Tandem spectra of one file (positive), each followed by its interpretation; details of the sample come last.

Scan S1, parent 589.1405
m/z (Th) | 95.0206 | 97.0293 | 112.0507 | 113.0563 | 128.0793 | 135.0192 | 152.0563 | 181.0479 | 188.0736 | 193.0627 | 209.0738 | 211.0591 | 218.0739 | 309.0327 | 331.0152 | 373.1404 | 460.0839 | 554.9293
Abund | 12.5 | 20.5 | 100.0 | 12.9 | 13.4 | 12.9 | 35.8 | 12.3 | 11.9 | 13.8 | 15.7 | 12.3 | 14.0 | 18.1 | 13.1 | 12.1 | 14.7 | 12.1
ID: Best ion formula, uncertain: C19H26N8O12P+. A better scan would help confirm this. Confidence 0.72. tR 1.2 min.
Chance of each structure for C19H25N8O12P [M+H]+: 0.19 Nc1ccn(C2OC(COP(=O)(O)OC3C(CO)OC(n4cnc5c(=O)[nH]c(N)nc54)C3O)C(O)C2O)c(=O)n1 | 0.12 Nc1ccn(C2OC(COP(=O)(O)OC3C(O)C(CO)OC3n3cnc4c(=O)[nH]c(N)nc43)C(O)C2O)c(=O)n1 | 0.05 Nc1ccn(C2OC(CO)C(OP(=O)(O)OCC3OC(n4cnc5c(=O)[nH]c(N)nc54)C(O)C3O)C2O)c(=O)n1 | 0.64 other
Assigned peaks: 152.0563 C5H6N5O+

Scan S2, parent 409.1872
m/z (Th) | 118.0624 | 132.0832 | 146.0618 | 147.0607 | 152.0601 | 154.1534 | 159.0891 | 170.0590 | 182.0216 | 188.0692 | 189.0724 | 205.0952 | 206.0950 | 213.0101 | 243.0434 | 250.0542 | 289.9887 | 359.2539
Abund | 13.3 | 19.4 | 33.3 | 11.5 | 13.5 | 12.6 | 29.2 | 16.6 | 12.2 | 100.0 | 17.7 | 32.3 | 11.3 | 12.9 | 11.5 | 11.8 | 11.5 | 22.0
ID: Best ion formula, uncertain: C22H25N4O4+. A better scan would help confirm this. Much of the strong signal is not assigned to this ion. tR 1.6 min.

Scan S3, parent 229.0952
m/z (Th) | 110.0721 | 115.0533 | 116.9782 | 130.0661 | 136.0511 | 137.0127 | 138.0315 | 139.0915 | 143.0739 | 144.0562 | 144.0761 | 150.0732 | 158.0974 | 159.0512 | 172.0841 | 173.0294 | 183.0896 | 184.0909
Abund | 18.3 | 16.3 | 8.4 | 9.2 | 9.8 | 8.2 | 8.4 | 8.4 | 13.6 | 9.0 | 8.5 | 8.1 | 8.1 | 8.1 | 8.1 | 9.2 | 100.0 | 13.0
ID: Ion formula C13H13N2O2+; adduct and structure open. A better scan would help confirm this. tR 3.1 min.

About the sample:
Organism: Homo sapiens
Acquired on: maXis
Study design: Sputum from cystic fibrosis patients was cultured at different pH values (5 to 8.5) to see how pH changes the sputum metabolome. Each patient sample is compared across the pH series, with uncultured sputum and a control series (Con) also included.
Sample metadata: dose: pH 5.5; material: cystic fibrosis sputum; clinical group: cystic fibrosis; treatment: culture in medium at set pH
Data set: WinCF pH Experiment Dec 2015
Keywords: Cystic Fibrosis
